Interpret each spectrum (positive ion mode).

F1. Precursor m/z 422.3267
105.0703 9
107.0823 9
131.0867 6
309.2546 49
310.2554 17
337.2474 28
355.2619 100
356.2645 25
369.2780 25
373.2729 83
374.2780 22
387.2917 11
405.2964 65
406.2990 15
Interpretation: Mass differences fit NH3 to 405.2964. Likely methyl (3alpha)-3-hydroxy-12-oxocholan-24-oate, COC(=O)CCC(C)C1CCC2C3CCC4CC(O)CCC4(C)C3CC(=O)C12C or a close isomer (C25H40O4, [M+NH4]+). Likely class: Steroids and steroid derivatives. It comes off at 1411 s.
Candidates for C25H40O4 [M+NH4]+, with the chance of each: methyl (3alpha)-3-hydroxy-12-oxocholan-24-oate, COC(=O)CCC(C)C1CCC2C3CCC4CC(O)CCC4(C)C3CC(=O)C12C: 34% | COC1CCC2(C)C(CCC3C2CC(=O)C2(C)C(C(C)CCC(=O)O)CCC32)C1: 9% | COC(=O)CCC(C)C1CCC2C3CCC4CCCCC4(C)C3C(O)C(=O)C12C: 3% | something else: 54%

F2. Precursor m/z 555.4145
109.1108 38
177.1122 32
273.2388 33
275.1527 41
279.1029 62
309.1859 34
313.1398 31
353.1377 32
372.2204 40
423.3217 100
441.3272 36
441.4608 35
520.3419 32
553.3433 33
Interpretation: Composition C28H59O10+; not identified further. Another ion of the same compound would help confirm this. Some main peaks are unassigned, so the spectrum may be mixed. It comes off at 1405 s.

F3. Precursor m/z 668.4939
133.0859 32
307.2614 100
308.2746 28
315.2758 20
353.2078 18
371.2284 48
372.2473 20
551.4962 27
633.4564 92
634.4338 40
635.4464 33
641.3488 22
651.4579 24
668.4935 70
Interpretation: Mass differences fit NH3 to 651.4579. Formula: undetermined. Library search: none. It comes off at 1430 s.

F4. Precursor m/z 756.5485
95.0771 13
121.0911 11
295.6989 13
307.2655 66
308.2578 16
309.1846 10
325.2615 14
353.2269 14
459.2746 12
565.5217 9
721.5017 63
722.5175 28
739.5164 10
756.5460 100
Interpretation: Mass differences fit NH3 to 739.5164, H2O + NH3 to 721.5017. Formula: undetermined. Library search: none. It comes off at 1418 s.

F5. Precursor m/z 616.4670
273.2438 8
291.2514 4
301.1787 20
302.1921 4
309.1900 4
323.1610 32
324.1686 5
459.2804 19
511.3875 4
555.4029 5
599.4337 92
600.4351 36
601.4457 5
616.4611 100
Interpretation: Mass differences fit NH3 to 599.4337. Composition C30H66NO11+; not identified further. Likely class: Organooxygen compounds. A better scan would help confirm this. It comes off at 1395 s.

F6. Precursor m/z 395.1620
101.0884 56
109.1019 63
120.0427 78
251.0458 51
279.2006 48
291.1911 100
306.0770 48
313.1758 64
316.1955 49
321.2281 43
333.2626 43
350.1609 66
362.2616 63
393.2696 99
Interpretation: Small ions: 109.1019 C8H13+. Formula: undetermined. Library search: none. It comes off at 1373 s.

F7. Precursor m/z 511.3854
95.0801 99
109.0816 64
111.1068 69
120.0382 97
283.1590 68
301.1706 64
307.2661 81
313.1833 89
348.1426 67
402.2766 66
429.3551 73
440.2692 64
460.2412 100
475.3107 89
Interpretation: Composition C26H55O9+; not identified further. Another ion of the same compound would help confirm this. Some main peaks are unassigned, so the spectrum may be mixed. It comes off at 1408 s.

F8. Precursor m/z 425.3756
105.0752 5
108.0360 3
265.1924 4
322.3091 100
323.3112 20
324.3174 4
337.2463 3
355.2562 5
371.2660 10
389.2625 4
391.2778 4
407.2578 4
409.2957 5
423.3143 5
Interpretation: Tentative composition C25H49N2O3+. Likely class: Carboxylic acids and derivatives. It comes off at 1350 s.
Candidates, with the chance of each: CCCCCCCCC=CCCCCCCCC(=O)NCCC[N+](C)(C)CC(=O)[O-] as [M+H]+: 43% | CCCCCCCCC=CCCCCCCCC(=O)NCCC[N+](C)(C)CC(=O)O as [M]+: 5% | something else: 52%

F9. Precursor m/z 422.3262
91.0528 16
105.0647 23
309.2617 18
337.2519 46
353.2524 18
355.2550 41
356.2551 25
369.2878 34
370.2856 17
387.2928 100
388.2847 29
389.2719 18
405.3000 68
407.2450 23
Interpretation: Tentative composition C25H44NO4+. It comes off at 1388 s.

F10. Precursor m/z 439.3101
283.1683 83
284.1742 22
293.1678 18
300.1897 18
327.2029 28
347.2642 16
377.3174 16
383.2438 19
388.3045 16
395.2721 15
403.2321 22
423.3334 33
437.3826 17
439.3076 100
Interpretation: Mass differences fit C4H8 to 383.2438. Formula: undetermined. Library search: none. It comes off at 1408 s.

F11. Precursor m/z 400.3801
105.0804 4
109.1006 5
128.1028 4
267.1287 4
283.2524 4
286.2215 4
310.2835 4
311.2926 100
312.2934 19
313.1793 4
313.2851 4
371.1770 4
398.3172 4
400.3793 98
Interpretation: Tentative composition C24H50NO3+. It comes off at 1399 s.

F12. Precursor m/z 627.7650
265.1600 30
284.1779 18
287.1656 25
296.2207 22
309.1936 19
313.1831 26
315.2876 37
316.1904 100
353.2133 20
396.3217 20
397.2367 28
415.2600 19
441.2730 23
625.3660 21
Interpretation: Formula: undetermined. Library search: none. It comes off at 1442 s.

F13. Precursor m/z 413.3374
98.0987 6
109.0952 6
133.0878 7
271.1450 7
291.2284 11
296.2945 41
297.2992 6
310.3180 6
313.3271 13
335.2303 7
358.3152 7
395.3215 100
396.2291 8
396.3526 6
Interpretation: Mass differences fit H2O to 395.3215. Ranked ion formulas (unconfirmed): C23H45N2O4+ (score 0.16, explains 48%). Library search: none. It comes off at 1390 s.

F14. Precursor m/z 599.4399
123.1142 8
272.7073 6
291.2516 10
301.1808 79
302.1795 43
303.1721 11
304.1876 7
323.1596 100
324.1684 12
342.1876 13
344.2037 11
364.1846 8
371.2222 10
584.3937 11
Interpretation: Composition C30H63O11+; not identified further. Another ion of the same compound would help confirm this. Some main peaks are unassigned, so the spectrum may be mixed. It comes off at 1398 s.

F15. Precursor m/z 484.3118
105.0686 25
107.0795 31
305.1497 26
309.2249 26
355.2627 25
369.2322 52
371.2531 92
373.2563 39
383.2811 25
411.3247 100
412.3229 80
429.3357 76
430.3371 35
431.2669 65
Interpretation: Mass differences fit C5H7NO3 to 355.2627. Small ions: 107.0795 C3H11N2O2+. Formula: undetermined. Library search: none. It comes off at 1351 s.

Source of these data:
Species: Streptomyces
Acquired on: micrOTOF-Q II
Preparation in this study: Cultures in A1 liquid medium extracted with ethyl acetate; reverse phase C18 LC-MS on micrOTOF-Q II, electrospray positive mode.
Insecticidal activity class: A
Medium: A1 liquid medium
Material: bacterial culture extract
Method: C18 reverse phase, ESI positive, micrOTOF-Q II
Extract: ethyl acetate
Project: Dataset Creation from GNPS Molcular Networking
Tags: Marine, Bacteria
